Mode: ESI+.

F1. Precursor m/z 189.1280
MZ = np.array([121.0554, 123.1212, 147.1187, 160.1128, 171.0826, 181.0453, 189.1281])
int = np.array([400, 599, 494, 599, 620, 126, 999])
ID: Best ion formula, uncertain: C13H17O+. Possibly formed in the source. Elutes at 142 s.

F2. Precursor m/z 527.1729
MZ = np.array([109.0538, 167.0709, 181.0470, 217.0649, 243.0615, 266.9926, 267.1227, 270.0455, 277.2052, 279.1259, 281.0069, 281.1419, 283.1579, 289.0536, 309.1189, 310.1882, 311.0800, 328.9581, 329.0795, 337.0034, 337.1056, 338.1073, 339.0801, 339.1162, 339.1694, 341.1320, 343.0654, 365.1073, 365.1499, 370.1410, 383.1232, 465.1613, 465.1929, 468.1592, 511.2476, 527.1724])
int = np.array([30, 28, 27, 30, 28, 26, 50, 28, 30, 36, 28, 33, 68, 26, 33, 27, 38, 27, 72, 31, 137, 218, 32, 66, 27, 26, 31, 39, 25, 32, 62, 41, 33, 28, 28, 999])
ann = ["", "C9H11O3+", "C7H10NaO4+", "", "C12H12NaO4+", "", "", "", "", "C15H19O5+", "", "", "", "", "", "", "", "", "", "", "C20H17O5+", "", "", "", "", "", "", "", "", "", "", "", "", "", "", "C22H32NaO13+ precursor"]
ID: Best ion formula, uncertain: C22H32NaO13+. This ion alone may not settle the call. Elutes at 144 s.

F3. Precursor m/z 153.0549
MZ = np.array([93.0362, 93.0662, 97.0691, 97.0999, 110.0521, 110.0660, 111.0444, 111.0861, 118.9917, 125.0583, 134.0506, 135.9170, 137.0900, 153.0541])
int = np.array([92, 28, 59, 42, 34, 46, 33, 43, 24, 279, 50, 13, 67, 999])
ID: Ion C8H9O3+, likely [M+H]+ of C8H8O3; structure open. Elutes at 146 s.

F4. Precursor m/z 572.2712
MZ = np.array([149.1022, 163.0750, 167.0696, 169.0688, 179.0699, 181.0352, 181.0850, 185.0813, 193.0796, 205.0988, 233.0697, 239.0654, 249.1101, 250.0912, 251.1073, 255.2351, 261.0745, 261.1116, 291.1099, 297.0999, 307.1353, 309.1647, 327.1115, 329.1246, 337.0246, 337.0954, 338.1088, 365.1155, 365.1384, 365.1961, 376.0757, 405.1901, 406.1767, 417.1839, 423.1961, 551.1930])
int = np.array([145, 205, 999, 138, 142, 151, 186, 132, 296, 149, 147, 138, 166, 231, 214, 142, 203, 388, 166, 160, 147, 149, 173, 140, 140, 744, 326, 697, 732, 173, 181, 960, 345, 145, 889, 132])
ann = ["", "C10H11O2+", "C9H11O3+", "", "C10H11O3+", "C5H9O7+", "C10H13O3+", "C9H13O4+", "", "", "", "", "C14H17O4+", "C9H16NO7+", "C17H15O2+", "", "C14H13O5+", "C15H17O4+", "", "", "", "C24H21+", "", "C15H21O8+", "", "C16H17O8+", "C12H20NO10+", "", "", "C20H29O6+", "", "C22H29O7+", "", "", "", ""]
ID: Ion formula C27H42NO12+; adduct and structure open. Likely class: Lignan glycosides. A better scan would help confirm this. Elutes at 181 s.

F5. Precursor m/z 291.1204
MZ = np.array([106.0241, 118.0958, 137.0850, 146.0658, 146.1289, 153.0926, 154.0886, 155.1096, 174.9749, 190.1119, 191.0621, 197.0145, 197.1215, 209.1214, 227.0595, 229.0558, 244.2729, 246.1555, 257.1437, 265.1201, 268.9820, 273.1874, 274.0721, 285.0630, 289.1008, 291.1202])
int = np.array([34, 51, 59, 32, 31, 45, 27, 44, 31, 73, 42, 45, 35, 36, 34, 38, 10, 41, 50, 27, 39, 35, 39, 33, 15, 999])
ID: Fragments with one fitting formula: 146.1289 C6H16N3O+, 118.0958 C4H12N3O+. No formula scored well. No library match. Elutes at 183 s.

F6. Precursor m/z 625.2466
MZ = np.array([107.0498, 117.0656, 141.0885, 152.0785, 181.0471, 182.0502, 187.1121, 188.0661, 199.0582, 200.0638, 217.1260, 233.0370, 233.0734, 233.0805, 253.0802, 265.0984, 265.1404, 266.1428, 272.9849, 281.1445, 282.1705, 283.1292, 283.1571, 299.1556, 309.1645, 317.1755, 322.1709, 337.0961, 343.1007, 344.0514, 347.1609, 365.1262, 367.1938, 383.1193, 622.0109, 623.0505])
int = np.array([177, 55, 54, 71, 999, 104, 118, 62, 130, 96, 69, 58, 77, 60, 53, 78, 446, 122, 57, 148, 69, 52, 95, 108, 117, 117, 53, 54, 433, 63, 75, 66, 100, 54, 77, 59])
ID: Best ion formula, uncertain: C30H41O14+. A better scan would help confirm this. Much of the strong signal is not assigned to this ion. Elutes at 201 s.

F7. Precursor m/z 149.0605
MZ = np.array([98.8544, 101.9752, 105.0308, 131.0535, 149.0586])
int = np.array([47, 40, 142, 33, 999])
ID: Best ion formula, uncertain: C9H9O2+. Elutes at 266 s.

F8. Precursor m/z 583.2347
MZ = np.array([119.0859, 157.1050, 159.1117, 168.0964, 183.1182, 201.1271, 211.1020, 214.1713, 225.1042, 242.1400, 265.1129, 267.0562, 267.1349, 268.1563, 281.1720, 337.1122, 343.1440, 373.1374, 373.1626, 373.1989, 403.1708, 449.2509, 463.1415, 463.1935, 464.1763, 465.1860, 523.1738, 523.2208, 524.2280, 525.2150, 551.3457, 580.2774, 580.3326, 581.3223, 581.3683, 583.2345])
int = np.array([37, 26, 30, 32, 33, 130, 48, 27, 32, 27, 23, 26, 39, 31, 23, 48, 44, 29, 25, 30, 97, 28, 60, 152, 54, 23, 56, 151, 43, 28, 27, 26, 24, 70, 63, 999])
ann = ["C9H11+", "", "", "", "C14H15+", "", "", "", "", "", "", "", "C16H20NaO2+", "", "", "", "", "C13H25O12+", "C19H26NaO6+", "", "C20H28NaO7+", "", "", "", "", "", "C23H32NaO12+", "", "", "", "", "", "", "", "", "C26H40NaO13+ precursor"]
ID: Best ion formula, uncertain: C26H40NaO13+. Elutes at 270 s.

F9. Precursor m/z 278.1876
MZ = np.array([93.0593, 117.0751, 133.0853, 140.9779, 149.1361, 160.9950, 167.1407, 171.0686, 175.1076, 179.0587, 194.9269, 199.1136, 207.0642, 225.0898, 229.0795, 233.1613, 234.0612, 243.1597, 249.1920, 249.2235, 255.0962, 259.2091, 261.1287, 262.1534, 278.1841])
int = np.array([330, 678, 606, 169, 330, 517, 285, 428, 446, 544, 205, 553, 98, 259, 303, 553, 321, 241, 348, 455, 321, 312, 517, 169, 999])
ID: Best ion formula, uncertain: C20H24N+. A better scan would help confirm this. Much of the strong signal is not assigned to this ion. Elutes at 280 s.

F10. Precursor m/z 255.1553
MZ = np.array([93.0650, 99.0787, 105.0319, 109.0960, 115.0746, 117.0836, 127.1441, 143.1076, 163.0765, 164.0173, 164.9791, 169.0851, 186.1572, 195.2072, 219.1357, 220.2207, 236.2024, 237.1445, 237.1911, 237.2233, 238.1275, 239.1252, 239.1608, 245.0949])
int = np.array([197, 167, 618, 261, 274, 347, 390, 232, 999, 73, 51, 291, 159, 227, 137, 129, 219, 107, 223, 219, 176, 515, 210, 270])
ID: Neutral losses: H2O to 237.1445, 2 H2O to 219.1357. No formula scored well. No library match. Elutes at 283 s.

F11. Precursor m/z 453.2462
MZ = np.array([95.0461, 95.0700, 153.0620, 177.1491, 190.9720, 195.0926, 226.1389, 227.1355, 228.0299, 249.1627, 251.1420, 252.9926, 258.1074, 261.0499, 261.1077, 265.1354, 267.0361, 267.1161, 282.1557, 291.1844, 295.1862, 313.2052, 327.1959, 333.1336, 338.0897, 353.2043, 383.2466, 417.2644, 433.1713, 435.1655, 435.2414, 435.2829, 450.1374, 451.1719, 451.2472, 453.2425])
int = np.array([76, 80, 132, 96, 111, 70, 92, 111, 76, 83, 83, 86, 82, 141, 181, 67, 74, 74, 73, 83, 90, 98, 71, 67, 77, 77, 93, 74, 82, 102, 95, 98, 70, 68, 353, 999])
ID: No formula scored well. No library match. Elutes at 286 s.

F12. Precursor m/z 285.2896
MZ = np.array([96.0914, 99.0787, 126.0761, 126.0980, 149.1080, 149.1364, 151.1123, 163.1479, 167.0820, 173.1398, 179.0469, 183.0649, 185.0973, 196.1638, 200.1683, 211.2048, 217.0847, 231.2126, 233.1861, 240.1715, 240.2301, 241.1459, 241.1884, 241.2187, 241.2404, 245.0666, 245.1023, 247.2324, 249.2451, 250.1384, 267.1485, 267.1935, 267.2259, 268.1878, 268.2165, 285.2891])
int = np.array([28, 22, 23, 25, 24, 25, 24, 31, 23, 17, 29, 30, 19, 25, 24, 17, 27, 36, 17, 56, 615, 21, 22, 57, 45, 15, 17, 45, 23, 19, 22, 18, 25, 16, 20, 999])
ann = ["", "", "", "", "", "", "", "", "", "", "", "", "", "", "", "", "", "", "", "", "C15H30NO+", "", "", "", "", "", "", "", "", "", "", "", "", "", "", "C17H37N2O+ precursor"]
ID: Best ion formula, uncertain: C17H37N2O+. A better scan would help confirm this. Elutes at 287 s.

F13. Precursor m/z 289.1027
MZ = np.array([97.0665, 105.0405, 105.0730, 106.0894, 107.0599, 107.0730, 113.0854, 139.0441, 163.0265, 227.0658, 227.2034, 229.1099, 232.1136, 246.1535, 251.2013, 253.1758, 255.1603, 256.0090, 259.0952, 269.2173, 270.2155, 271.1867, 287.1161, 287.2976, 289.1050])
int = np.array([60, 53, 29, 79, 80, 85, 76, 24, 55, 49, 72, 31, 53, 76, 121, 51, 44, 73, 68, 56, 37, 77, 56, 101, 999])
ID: Neutral losses: CH2O to 259.0952. Fragments with one fitting formula: 97.0665 C6H9O+. No formula scored well. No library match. Elutes at 295 s.

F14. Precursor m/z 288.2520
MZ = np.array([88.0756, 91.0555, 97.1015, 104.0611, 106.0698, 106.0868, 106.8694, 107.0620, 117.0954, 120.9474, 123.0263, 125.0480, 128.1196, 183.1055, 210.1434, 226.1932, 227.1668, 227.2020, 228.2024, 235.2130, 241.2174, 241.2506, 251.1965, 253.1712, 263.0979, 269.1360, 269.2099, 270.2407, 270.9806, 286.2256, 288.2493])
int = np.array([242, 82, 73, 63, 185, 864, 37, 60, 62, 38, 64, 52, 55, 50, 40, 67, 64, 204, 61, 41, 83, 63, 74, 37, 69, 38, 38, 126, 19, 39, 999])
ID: Neutral losses: H2O to 270.2407. Ranked ion formulas (unconfirmed): C16H34NO3+, score 0.86. If right, neutral C16H33NO3, [M+H]+. Under C16H34NO3+: fragments: 270.2407 C16H32NO2+, 241.2174 C15H29O2+, 227.2020 C14H27O2+, 106.0868 C4H12NO2+, 97.1015 C7H13+, 91.0555 C7H7+, 88.0756 C4H10NO+. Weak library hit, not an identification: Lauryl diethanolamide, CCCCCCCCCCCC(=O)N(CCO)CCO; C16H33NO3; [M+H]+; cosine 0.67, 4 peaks. Elutes at 312 s.

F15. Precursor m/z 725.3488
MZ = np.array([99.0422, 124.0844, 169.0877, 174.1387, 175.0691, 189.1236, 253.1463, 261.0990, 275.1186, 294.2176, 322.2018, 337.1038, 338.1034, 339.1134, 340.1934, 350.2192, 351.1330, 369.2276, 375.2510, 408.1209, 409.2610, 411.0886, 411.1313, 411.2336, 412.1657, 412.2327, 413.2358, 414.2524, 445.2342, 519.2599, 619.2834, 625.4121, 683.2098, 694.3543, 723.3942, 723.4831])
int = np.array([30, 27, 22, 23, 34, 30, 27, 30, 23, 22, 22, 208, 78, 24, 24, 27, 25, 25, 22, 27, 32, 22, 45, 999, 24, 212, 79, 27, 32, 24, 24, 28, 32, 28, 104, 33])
ann = ["", "", "", "", "", "", "", "", "", "", "", "", "", "", "", "", "", "", "", "", "", "", "C19H23O10+", "", "", "", "", "", "", "", "", "", "", "", "", ""]
ID: Best ion formula, uncertain: C38H54NaO12+. Elutes at 332 s.

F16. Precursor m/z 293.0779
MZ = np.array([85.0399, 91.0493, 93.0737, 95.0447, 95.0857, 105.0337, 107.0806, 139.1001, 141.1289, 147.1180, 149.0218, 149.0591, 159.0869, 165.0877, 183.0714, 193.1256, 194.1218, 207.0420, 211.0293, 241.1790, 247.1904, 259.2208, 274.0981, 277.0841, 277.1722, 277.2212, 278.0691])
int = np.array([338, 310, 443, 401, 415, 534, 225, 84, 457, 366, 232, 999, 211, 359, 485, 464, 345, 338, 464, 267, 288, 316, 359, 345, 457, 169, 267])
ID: Fragments with one fitting formula: 141.1289 C9H17O+, 85.0399 C3H5N2O+. No formula scored well. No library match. Elutes at 333 s.

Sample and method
Organism or sample type: Homo sapiens
Instrument: maXis
Preparation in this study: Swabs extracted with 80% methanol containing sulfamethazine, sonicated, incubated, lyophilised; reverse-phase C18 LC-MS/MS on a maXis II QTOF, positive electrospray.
Sample metadata: treatment: decomposition of donor body outdoors; method: reverse phase C18, positive ESI, maXis II; clinical group: deceased; extract: 80% methanol; material: skin swab
Study: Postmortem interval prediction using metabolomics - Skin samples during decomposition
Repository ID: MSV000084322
